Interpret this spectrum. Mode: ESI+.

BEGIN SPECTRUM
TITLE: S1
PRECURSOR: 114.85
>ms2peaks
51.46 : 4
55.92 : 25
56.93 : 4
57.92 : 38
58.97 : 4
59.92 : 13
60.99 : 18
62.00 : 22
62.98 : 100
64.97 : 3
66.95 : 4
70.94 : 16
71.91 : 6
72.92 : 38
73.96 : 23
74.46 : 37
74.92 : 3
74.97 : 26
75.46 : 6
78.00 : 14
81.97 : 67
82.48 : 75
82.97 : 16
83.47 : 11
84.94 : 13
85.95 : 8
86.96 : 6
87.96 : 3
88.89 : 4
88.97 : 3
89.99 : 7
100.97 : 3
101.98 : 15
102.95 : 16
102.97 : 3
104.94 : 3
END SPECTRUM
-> Likely inorganic or metal-containing ion. This scan alone may not settle the call. RT = 0.5 min

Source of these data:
Species: Brachypodium distachyon
Mass spectrometer: TripleTOF 6600
Preparation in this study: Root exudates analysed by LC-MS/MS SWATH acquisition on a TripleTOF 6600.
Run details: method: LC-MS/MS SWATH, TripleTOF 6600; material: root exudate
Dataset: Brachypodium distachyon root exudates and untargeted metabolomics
